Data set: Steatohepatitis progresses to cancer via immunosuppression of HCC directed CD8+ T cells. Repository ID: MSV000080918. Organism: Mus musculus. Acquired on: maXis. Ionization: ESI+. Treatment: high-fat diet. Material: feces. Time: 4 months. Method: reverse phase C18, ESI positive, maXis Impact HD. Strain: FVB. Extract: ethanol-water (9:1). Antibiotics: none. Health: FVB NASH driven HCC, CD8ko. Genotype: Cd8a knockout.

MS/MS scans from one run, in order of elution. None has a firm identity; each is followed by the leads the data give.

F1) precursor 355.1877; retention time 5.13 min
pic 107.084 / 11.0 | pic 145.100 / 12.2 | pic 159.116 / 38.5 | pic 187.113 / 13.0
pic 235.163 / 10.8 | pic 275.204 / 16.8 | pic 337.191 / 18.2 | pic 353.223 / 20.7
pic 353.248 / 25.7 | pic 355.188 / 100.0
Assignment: Best ion formula, uncertain: C20H28NaO4+.

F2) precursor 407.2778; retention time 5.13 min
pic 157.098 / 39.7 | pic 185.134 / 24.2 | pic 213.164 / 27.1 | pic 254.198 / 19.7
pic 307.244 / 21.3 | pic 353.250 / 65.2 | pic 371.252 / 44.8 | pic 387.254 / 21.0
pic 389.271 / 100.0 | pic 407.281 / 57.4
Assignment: Best ion formula, uncertain: C24H39O5+.

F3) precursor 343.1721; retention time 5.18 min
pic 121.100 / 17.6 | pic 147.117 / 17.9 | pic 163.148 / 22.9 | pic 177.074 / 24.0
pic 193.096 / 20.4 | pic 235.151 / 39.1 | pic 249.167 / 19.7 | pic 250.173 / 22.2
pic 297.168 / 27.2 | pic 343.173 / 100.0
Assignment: Low-mass fragments fit 163.148 C12H19+, 147.117 C11H15+. No formula scored well. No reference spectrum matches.

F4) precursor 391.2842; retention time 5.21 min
pic 135.115 / 6.7 | pic 159.117 / 19.0 C12H15+ | pic 337.251 / 21.1 | pic 338.256 / 6.9
pic 353.249 / 8.7 | pic 355.264 / 85.0 C24H35O2+ (loss of 2 H2O) | pic 356.264 / 17.1 | pic 373.274 / 100.0 C24H37O3+ (loss of H2O)
pic 374.277 / 25.0 | pic 391.285 / 72.2 C24H39O4+ precursor
Assignment: [M+H-H2O]+ of C24H40O5; a weak lead is cholic acid, CC(CCC(=O)O)C1CCC2C3C(O)CC4CC(O)CCC4(C)C3CC(O)C12C or something close to it. Class: Steroids and steroid derivatives. (p = 0.58).
Structure candidates, most likely first: 3beta-Hydroxy-11-oxo-5beta-cholan-24-oic Acid, CC(CCC(=O)O)C1CCC2C3CCC4CC(O)CCC4(C)C3C(=O)CC12C as [M+H]+, p=0.06; cholic acid, CC(CCC(=O)O)C1CCC2C3C(O)CC4CC(O)CCC4(C)C3CC(O)C12C as [M+H-H2O]+, p=0.04; 3a,7k-chenodeoxy-cholic-acid, CC(CCC(=O)O)C1CCC2C3C(=O)CC4CC(O)CCC4(C)C3CCC12C as [M+H]+, p=0.04; not listed, p=0.86

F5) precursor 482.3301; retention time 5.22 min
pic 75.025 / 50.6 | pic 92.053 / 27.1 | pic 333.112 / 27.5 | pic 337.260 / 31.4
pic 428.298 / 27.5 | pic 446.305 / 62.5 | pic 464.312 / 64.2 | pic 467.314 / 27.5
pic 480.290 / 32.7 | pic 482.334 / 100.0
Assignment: Precursor loses 3 H2O to 428.298. No formula scored well. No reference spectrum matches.

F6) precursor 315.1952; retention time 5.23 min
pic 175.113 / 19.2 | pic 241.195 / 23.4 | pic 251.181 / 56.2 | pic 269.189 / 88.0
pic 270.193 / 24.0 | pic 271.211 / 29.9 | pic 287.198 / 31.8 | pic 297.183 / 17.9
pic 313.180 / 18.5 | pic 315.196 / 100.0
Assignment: Ion formula C20H27O3+; adduct and structure open.

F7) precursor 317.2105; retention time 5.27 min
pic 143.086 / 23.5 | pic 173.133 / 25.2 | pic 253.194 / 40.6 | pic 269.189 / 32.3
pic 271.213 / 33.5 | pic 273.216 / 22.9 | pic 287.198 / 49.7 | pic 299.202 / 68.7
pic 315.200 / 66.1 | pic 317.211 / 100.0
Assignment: Likely formula C20H28O3 ([M+H]+, ion C20H29O3+).

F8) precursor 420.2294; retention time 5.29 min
pic 130.066 / 11.1 C9H8N+ | pic 180.101 / 21.8 C10H14NO2+ | pic 219.104 / 9.4 | pic 219.141 / 8.7
pic 235.125 / 12.6 | pic 291.174 / 22.2 C21H23O+ (loss of C4H7N3O2) | pic 295.143 / 100.0 C18H19N2O2+ (loss of C7H11NO) | pic 296.153 / 22.5
pic 372.178 / 9.9 | pic 418.189 / 13.0
Assignment: Best ion formula, uncertain: C25H30N3O3+. A better scan would help confirm this. (p = 0.74)
